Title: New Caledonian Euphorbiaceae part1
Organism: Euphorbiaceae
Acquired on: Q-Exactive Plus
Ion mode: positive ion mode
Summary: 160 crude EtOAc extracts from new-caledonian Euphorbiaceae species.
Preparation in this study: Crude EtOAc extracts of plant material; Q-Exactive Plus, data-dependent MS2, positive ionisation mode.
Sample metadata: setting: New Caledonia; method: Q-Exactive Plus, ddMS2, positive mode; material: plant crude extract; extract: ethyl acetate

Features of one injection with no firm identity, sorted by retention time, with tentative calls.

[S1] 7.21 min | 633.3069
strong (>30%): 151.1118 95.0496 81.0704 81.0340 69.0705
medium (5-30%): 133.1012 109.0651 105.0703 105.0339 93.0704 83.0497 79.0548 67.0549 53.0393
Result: Fragments with one fitting formula: 151.1118 C10H15O+, 109.0651 C7H9O+, 105.0703 C8H9+, 95.0496 C6H7O+, 93.0704 C7H9+, 83.0497 C5H7O+, 81.0704 C6H9+, 81.0340 C5H5O+, 79.0548 C6H7+, 69.0705 C5H9+, 67.0549 C5H7+, 53.0393 C4H5+.

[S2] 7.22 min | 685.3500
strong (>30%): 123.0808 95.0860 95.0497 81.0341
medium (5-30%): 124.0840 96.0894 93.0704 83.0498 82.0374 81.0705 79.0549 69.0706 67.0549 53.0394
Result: Fragments with one fitting formula: 123.0808 C8H11O+, 95.0860 C7H11+, 95.0497 C6H7O+, 93.0704 C7H9+, 83.0498 C5H7O+, 81.0705 C6H9+, 81.0341 C5H5O+, 79.0549 C6H7+, 69.0706 C5H9+, 67.0549 C5H7+.

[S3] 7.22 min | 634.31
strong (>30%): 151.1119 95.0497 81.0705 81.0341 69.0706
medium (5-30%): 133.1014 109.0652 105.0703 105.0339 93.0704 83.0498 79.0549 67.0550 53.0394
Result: Fragments with one fitting formula: 151.1119 C10H15O+, 109.0652 C7H9O+, 105.0703 C8H9+, 95.0497 C6H7O+, 93.0704 C7H9+, 83.0498 C5H7O+, 81.0705 C6H9+, 81.0341 C5H5O+, 79.0549 C6H7+, 69.0706 C5H9+, 67.0550 C5H7+.

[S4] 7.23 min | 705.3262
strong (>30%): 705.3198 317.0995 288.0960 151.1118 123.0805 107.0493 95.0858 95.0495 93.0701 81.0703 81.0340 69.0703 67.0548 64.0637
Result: Fragments with one fitting formula: 151.1118 C10H15O+, 123.0805 C8H11O+, 107.0493 C7H7O+, 95.0858 C7H11+, 95.0495 C6H7O+, 93.0701 C7H9+, 81.0703 C6H9+, 81.0340 C5H5O+, 69.0703 C5H9+, 67.0548 C5H7+.

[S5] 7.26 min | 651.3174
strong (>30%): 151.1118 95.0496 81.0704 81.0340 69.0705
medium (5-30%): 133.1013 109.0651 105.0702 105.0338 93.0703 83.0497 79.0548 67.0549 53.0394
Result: Fragments with one fitting formula: 151.1118 C10H15O+, 109.0651 C7H9O+, 105.0702 C8H9+, 95.0496 C6H7O+, 93.0703 C7H9+, 83.0497 C5H7O+, 81.0704 C6H9+, 81.0340 C5H5O+, 79.0548 C6H7+, 69.0705 C5H9+, 67.0549 C5H7+.

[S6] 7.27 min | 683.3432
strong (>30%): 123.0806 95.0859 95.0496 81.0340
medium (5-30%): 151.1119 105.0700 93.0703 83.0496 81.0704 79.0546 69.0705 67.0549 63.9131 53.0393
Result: Fragments with one fitting formula: 151.1119 C10H15O+, 123.0806 C8H11O+, 105.0700 C8H9+, 95.0859 C7H11+, 95.0496 C6H7O+, 93.0703 C7H9+, 83.0496 C5H7O+, 81.0704 C6H9+, 81.0340 C5H5O+, 79.0546 C6H7+, 69.0705 C5H9+, 67.0549 C5H7+, 53.0393 C4H5+.

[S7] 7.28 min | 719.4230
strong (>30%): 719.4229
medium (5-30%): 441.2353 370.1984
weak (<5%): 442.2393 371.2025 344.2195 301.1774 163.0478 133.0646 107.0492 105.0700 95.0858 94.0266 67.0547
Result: Fragments with one fitting formula: 107.0492 C7H7O+, 105.0700 C8H9+, 67.0547 C5H7+.

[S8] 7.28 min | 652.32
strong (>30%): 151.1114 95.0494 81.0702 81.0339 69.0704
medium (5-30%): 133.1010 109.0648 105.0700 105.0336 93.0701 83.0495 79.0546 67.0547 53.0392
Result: Fragments with one fitting formula: 109.0648 C7H9O+, 105.0700 C8H9+, 95.0494 C6H7O+, 93.0701 C7H9+, 83.0495 C5H7O+, 81.0702 C6H9+, 81.0339 C5H5O+, 79.0546 C6H7+, 69.0704 C5H9+, 67.0547 C5H7+, 53.0392 C4H5+.

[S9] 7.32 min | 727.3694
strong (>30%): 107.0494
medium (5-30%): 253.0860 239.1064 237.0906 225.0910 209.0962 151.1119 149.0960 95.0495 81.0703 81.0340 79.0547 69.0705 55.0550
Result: Fragments with one fitting formula: 151.1119 C10H15O+, 107.0494 C7H7O+, 95.0495 C6H7O+, 81.0703 C6H9+, 81.0340 C5H5O+, 79.0547 C6H7+, 69.0705 C5H9+, 55.0550 C4H7+.

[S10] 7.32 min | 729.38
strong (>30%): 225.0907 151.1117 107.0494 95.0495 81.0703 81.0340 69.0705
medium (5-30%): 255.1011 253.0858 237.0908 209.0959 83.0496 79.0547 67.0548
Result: Fragments with one fitting formula: 151.1117 C10H15O+, 107.0494 C7H7O+, 95.0495 C6H7O+, 83.0496 C5H7O+, 81.0703 C6H9+, 81.0340 C5H5O+, 79.0547 C6H7+, 69.0705 C5H9+, 67.0548 C5H7+.

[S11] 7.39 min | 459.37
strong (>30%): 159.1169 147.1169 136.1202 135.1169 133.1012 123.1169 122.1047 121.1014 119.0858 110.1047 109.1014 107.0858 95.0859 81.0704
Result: Fragments with one fitting formula: 159.1169 C12H15+, 147.1169 C11H15+, 123.1169 C9H15+, 119.0858 C9H11+, 109.1014 C8H13+, 107.0858 C8H11+, 95.0859 C7H11+, 81.0704 C6H9+.

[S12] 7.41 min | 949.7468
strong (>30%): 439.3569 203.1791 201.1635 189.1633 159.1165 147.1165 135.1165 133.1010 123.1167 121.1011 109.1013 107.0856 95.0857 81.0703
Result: Fragments with one fitting formula: 159.1165 C12H15+, 147.1165 C11H15+, 123.1167 C9H15+, 109.1013 C8H13+, 107.0856 C8H11+, 95.0857 C7H11+, 81.0703 C6H9+.

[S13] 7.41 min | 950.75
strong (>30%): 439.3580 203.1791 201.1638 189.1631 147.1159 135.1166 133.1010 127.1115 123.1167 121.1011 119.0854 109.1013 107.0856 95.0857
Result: Fragments with one fitting formula: 123.1167 C9H15+, 119.0854 C9H11+, 109.1013 C8H13+, 107.0856 C8H11+, 95.0857 C7H11+.

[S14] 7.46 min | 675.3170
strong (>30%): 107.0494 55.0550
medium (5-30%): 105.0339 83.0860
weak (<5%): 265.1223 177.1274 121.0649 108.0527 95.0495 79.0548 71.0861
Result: Fragments with one fitting formula: 107.0494 C7H7O+, 83.0860 C6H11+, 55.0550 C4H7+.

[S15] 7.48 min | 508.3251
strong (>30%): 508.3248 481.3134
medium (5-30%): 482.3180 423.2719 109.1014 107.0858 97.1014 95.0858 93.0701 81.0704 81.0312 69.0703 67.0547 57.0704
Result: Fragments with one fitting formula: 109.1014 C8H13+, 107.0858 C8H11+, 97.1014 C7H13+, 95.0858 C7H11+, 93.0701 C7H9+, 81.0704 C6H9+, 69.0703 C5H9+, 67.0547 C5H7+, 57.0704 C4H9+.

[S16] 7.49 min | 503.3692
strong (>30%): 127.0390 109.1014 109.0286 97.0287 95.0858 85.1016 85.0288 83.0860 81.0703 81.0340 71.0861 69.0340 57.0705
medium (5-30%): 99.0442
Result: Fragments with one fitting formula: 127.0390 C6H7O3+, 109.1014 C8H13+, 109.0286 C6H5O2+, 99.0442 C5H7O2+, 97.0287 C5H5O2+, 95.0858 C7H11+, 85.1016 C6H13+, 85.0288 C4H5O2+, 83.0860 C6H11+, 81.0703 C6H9+, 81.0340 C5H5O+, 71.0861 C5H11+, 69.0340 C4H5O+, 57.0705 C4H9+.

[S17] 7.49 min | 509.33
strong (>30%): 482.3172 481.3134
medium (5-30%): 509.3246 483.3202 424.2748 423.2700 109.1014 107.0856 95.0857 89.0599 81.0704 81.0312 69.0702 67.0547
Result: Fragments with one fitting formula: 109.1014 C8H13+, 107.0856 C8H11+, 95.0857 C7H11+, 89.0599 C4H9O2+, 81.0704 C6H9+, 69.0702 C5H9+, 67.0547 C5H7+.

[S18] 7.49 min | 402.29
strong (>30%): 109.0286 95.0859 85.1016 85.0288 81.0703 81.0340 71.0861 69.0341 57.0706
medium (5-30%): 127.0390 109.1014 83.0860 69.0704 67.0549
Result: Fragments with one fitting formula: 127.0390 C6H7O3+, 109.1014 C8H13+, 109.0286 C6H5O2+, 95.0859 C7H11+, 85.1016 C6H13+, 85.0288 C4H5O2+, 83.0860 C6H11+, 81.0703 C6H9+, 81.0340 C5H5O+, 71.0861 C5H11+, 69.0704 C5H9+, 69.0341 C4H5O+, 67.0549 C5H7+, 57.0706 C4H9+.

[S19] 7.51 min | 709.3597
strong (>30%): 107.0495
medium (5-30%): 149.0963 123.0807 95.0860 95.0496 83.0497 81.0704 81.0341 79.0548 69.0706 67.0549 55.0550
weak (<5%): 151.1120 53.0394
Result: Fragments with one fitting formula: 149.0963 C10H13O+, 123.0807 C8H11O+, 107.0495 C7H7O+, 95.0860 C7H11+, 95.0496 C6H7O+, 83.0497 C5H7O+, 81.0704 C6H9+, 81.0341 C5H5O+, 79.0548 C6H7+, 69.0706 C5H9+, 67.0549 C5H7+.

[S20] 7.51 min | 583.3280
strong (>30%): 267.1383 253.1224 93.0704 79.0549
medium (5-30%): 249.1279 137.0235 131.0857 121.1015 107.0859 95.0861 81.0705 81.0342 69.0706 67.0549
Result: Fragments with one fitting formula: 131.0857 C10H11+, 107.0859 C8H11+, 95.0861 C7H11+, 93.0704 C7H9+, 81.0705 C6H9+, 81.0342 C5H5O+, 79.0549 C6H7+, 69.0706 C5H9+, 67.0549 C5H7+.

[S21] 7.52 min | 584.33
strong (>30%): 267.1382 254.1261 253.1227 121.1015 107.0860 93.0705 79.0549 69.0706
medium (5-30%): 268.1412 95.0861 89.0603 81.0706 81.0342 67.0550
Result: Fragments with one fitting formula: 107.0860 C8H11+, 95.0861 C7H11+, 93.0705 C7H9+, 89.0603 C4H9O2+, 81.0706 C6H9+, 81.0342 C5H5O+, 79.0549 C6H7+, 69.0706 C5H9+, 67.0550 C5H7+. Often a marker: 89.0603 (polyethylene glycol unit); isomers are possible.

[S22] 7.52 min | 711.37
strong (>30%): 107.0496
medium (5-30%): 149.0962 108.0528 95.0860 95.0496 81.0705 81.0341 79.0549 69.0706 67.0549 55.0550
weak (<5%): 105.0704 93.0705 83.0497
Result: Fragments with one fitting formula: 149.0962 C10H13O+, 107.0496 C7H7O+, 95.0860 C7H11+, 95.0496 C6H7O+, 81.0705 C6H9+, 81.0341 C5H5O+, 79.0549 C6H7+, 69.0706 C5H9+, 67.0549 C5H7+.

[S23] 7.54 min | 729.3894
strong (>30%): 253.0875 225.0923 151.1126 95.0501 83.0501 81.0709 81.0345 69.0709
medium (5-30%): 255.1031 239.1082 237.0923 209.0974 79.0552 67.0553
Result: Fragments with one fitting formula: 151.1126 C10H15O+.

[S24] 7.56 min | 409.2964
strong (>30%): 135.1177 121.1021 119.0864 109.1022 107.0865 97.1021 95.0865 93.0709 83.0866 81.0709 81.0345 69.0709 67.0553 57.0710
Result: No confident match or formula.

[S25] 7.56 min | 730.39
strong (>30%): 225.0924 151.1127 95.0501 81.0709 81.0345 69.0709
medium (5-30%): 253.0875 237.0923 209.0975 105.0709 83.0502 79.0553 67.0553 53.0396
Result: No annotation.

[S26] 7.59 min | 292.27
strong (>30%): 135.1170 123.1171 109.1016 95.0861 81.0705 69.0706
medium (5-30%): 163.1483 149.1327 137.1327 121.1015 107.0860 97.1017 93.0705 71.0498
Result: Fragments with one fitting formula: 81.0705 C6H9+, 71.0498 C4H7O+, 69.0706 C5H9+.

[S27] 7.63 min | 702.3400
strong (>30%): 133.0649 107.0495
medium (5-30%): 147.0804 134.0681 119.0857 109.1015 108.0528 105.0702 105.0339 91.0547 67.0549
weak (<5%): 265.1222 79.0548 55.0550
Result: Fragments with one fitting formula: 119.0857 C9H11+, 109.1015 C8H13+, 107.0495 C7H7O+, 105.0702 C8H9+, 91.0547 C7H7+, 67.0549 C5H7+.

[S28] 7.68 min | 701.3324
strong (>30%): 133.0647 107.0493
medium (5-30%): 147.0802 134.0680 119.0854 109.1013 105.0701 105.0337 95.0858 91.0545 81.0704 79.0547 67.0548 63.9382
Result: Fragments with one fitting formula: 119.0854 C9H11+, 109.1013 C8H13+, 107.0493 C7H7O+, 105.0701 C8H9+, 95.0858 C7H11+, 91.0545 C7H7+, 81.0704 C6H9+, 79.0547 C6H7+, 67.0548 C5H7+.

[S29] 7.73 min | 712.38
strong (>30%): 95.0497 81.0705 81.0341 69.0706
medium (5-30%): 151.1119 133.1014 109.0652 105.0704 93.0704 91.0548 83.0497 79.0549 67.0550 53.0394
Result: Fragments with one fitting formula: 151.1119 C10H15O+, 109.0652 C7H9O+, 105.0704 C8H9+, 95.0497 C6H7O+, 93.0704 C7H9+, 91.0548 C7H7+, 83.0497 C5H7O+, 81.0705 C6H9+, 81.0341 C5H5O+, 79.0549 C6H7+, 69.0706 C5H9+, 67.0550 C5H7+.
